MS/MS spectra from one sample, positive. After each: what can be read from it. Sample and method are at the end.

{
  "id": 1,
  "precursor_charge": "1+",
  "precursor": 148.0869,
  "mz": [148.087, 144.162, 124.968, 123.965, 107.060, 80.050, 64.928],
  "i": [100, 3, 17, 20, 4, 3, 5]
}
Ion formula probably C8H10N3+. Retention 10.7 min.

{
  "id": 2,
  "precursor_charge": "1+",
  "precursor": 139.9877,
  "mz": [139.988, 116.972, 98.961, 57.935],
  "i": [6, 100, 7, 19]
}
Likely inorganic or metal-containing ion. Retention 10.6 min.

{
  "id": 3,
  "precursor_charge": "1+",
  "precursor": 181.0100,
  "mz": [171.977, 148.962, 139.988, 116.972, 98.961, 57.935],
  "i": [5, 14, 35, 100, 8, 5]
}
Likely inorganic or metal-containing ion. Retention 10.8 min.

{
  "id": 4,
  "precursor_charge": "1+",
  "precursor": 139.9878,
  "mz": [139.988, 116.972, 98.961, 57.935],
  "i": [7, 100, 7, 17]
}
Likely inorganic or metal-containing ion. Retention 11.1 min.

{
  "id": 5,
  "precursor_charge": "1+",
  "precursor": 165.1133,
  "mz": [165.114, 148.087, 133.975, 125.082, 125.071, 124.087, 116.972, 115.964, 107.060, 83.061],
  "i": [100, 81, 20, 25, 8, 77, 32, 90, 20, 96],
  "annotation": ["C8H13N4+ precursor", "C8H10N3+ (NH3 lost)", "", "C5H9N4+ (C3H4 lost)", "", "C6H10N3+ (C2H3N lost)", "", "", "C6H7N2+ (C2H6N2 lost)", "C4H7N2+ (C4H6N2 lost)"]
}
Ion formula probably C8H13N4+. Retention 11.2 min.

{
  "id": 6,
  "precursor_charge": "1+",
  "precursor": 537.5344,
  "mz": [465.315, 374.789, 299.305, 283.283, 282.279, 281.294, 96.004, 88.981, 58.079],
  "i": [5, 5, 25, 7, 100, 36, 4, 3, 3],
  "annotation": ["", "", "C18H39N2O+", "", "C18H36NO+", "C18H37N2+", "", "", ""]
}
[M+H]+ of C34H68N2O2; a weak lead is N-[2-(hexadecanoylamino)ethyl]hexadecanamide, CCCCCCCCCCCCCCCC(=O)NCCNC(=O)CCCCCCCCCCCCCCC or something close to it. Likely class: Fatty Acyls. Retention 10.8 min.
Candidates for C34H68N2O2 [M+H]+, with the chance of each: N-[2-(hexadecanoylamino)ethyl]hexadecanamide, CCCCCCCCCCCCCCCC(=O)NCCNC(=O)CCCCCCCCCCCCCCC: 67% | something else: 33%

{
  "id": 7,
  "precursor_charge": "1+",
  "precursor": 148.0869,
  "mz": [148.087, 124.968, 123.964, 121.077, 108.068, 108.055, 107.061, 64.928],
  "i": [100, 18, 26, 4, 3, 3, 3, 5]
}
Ion formula probably C8H10N3+. Retention 11.3 min.

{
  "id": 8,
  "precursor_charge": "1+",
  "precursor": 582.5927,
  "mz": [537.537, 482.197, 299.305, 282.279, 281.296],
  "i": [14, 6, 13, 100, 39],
  "annotation": ["C34H69N2O2+ (C2H7N lost)", "", "C18H39N2O+", "C18H36NO+", "C18H37N2+"]
}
[M+NH4]+ of C36H72N2O2; a weak lead is N-[2-(hexadecanoylamino)ethyl]octadecanamide, CCCCCCCCCCCCCCCCCC(=O)NCCNC(=O)CCCCCCCCCCCCCCC or something close to it. Retention 11.0 min.
Candidates for C36H72N2O2 [M+NH4]+, with the chance of each: N-[2-(hexadecanoylamino)ethyl]octadecanamide, CCCCCCCCCCCCCCCCCC(=O)NCCNC(=O)CCCCCCCCCCCCCCC: 65% | something else: 35%

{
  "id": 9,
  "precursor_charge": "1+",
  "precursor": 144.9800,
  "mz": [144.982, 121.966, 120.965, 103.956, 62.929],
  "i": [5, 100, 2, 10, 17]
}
Likely inorganic or metal-containing ion. This scan alone may not settle the call. Retention 10.7 min.

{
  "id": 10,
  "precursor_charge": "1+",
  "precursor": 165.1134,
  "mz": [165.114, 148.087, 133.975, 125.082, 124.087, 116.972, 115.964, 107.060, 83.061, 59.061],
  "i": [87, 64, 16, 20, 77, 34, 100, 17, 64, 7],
  "annotation": ["C8H13N4+ precursor", "C8H10N3+ (NH3 lost)", "", "C5H9N4+ (C3H4 lost)", "C6H10N3+ (C2H3N lost)", "", "", "C6H7N2+ (C2H6N2 lost)", "C4H7N2+ (C4H6N2 lost)", "C2H7N2+"]
}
Ion formula probably C8H13N4+. Retention 10.7 min.

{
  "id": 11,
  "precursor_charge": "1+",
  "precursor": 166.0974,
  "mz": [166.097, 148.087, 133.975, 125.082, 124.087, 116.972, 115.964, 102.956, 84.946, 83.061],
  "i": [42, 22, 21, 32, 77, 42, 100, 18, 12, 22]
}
The ion is C8H12N3O+. This scan alone may not settle the call. Retention 10.6 min.

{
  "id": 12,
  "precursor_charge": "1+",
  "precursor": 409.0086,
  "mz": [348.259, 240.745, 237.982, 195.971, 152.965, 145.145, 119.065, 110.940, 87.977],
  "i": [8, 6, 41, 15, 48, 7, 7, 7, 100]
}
Likely inorganic or metal-containing ion. Retention 11.3 min.

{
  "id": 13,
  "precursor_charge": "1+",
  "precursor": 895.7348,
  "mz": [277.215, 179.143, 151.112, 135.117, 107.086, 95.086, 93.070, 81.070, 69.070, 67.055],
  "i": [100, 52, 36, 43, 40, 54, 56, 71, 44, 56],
  "annotation": ["C18H29O2+", "C12H19O+", "C10H15O+", "C10H15+", "C8H11+", "C7H11+", "C7H9+", "C6H9+", "C5H9+", "C5H7+"]
}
Ion formula probably C57H99O7+. Retention 10.4 min.

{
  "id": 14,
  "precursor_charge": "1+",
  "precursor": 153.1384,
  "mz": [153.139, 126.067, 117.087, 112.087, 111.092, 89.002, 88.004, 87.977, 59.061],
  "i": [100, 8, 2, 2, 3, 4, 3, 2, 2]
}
Ion formula probably C9H17N2+. This scan alone may not settle the call. Retention 10.8 min.

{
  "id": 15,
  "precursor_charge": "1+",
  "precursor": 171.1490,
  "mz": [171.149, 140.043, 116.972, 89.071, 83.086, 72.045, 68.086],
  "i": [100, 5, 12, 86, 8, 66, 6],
  "annotation": ["C9H19N2O+ precursor", "", "", "C3H9N2O+ (C6H10 lost)", "C6H11+ (C3H8N2O lost)", "C3H6NO+ (C6H13N lost)", ""]
}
C9H19N2O+; most likely C9H18N2O as [M+H]+. No structure assigned. Retention 10.6 min.
Candidates for C9H18N2O [M+H]+, with the chance of each: 3-Cyclohexyl-1,1-dimethylurea, CN(C)C(=O)NC1CCCCC1: 19% | something else: 81%

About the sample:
Species: Mus musculus
Acquired on: Q Exactive
Preparation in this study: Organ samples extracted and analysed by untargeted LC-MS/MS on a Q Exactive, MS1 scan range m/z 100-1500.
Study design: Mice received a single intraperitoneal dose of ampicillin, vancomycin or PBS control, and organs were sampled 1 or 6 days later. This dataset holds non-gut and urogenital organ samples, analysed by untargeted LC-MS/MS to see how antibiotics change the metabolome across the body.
Material: spleen
Sex: female
Study: ABX 3D Mouse Plates 22-28
Keywords: 3DMouse
